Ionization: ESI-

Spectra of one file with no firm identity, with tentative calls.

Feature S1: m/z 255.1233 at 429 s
139.076 100 "C8H11O2-"
140.079 3
171.102 17 "C9H15O3-"
181.087 3
255.124 37 "C13H19O5- (precursor)"
Result: Ion C13H19O5-, likely [M-H]- of C13H20O5; structure open.

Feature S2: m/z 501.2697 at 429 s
59.014 65 "C2H3O2-"
61.054 15
78.959 83
101.023 20 "C4H5O3-"
115.920 15
123.045 42 "C7H7O2-"
135.045 21 "C8H7O2-"
153.931 15
191.056 20 "C7H11O6-"
207.103 100 "C12H15O3-"
217.249 25
217.274 44
457.188 22
Result: Ion formula probably C25H41O10-.

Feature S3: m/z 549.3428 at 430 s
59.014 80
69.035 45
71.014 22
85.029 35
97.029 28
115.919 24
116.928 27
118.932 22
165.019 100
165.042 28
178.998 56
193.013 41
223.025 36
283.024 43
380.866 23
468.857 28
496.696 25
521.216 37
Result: By mass alone: 97.029 C5H5O2-, 85.029 C4H5O2-, 69.035 C4H5O-, 59.014 C2H3O2-.

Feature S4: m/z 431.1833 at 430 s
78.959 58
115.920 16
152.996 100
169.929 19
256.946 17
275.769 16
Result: Formula candidates: C20H32O8P- (52% of fragment height).

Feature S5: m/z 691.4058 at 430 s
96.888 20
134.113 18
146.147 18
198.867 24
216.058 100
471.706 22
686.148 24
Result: Ion formula probably C38H59O11-. Much of the strong signal is not assigned to this ion.

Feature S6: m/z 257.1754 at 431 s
116.928 5
195.175 46 "C13H23O-"
198.051 3
223.261 3
239.165 48 "C14H23O3-"
240.168 4
242.022 4
257.176 100 "C14H25O4- (precursor)"
Result: Probably FA 14:1;O2, C14H26O4, as [M-H]-.

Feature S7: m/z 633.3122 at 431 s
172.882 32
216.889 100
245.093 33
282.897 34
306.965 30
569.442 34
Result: The ion is C30H49O14-. This ion alone may not settle the call. Much of the strong signal is not assigned to this ion.

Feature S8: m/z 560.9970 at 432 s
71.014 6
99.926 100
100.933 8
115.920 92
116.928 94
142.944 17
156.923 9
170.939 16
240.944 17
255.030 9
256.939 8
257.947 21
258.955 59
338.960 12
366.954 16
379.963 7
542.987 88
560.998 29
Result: Reads as inorganic or metal-containing ion.
